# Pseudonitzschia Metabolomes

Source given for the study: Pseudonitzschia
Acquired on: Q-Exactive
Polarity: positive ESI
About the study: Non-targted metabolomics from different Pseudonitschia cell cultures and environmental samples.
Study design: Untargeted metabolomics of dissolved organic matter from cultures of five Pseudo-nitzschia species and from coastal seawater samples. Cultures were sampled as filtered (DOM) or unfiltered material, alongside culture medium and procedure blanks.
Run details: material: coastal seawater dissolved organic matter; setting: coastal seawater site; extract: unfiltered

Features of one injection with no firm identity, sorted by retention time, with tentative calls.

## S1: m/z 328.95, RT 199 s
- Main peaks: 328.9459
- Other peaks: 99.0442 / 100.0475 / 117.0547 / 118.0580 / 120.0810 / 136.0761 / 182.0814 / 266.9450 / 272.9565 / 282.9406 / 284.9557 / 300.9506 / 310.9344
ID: Likely inorganic or metal-containing ion. This scan alone may not settle the call.

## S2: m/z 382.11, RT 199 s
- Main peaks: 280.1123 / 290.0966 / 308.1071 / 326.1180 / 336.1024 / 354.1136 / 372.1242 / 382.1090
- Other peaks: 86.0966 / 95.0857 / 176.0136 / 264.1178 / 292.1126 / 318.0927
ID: Low-mass fragments fit 95.0857 C7H11+, 86.0966 C5H12N+.

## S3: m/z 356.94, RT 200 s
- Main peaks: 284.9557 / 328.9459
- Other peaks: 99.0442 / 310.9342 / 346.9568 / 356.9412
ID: Likely inorganic or metal-containing ion.

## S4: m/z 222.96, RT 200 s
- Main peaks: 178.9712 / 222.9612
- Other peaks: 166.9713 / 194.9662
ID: Likely inorganic or metal-containing ion.

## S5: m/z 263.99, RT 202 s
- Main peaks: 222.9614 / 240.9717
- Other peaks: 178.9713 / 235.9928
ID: Likely inorganic or metal-containing ion.

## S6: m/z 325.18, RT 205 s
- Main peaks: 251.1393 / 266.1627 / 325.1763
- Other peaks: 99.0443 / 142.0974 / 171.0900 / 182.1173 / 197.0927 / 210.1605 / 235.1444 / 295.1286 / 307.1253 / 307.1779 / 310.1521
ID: Low-mass fragments fit 142.0974 C6H12N3O+, 99.0443 C5H7O2+.

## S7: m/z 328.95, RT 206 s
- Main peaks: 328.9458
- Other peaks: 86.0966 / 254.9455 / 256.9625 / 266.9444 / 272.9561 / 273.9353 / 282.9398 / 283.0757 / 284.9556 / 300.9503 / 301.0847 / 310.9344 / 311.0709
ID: Likely inorganic or metal-containing ion.

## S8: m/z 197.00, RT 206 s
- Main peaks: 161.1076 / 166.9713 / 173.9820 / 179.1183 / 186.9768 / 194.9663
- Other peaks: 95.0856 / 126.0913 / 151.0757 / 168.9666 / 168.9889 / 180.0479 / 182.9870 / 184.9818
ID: No annotation.

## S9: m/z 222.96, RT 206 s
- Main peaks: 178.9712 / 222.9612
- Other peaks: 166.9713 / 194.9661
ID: Likely inorganic or metal-containing ion.

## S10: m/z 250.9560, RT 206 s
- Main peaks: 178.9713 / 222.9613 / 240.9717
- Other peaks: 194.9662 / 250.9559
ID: Likely inorganic or metal-containing ion.

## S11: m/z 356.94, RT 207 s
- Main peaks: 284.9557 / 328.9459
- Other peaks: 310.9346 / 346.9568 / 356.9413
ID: Likely inorganic or metal-containing ion.

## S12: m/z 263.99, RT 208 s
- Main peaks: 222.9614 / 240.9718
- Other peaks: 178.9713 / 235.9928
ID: Likely inorganic or metal-containing ion.

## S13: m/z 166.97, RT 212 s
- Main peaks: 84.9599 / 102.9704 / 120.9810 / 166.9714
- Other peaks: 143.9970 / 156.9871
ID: Likely inorganic or metal-containing ion.

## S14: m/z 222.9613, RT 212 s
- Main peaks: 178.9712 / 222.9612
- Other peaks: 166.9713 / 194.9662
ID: Likely inorganic or metal-containing ion.

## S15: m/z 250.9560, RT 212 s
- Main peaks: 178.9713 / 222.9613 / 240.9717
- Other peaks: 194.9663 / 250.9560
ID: Likely inorganic or metal-containing ion.
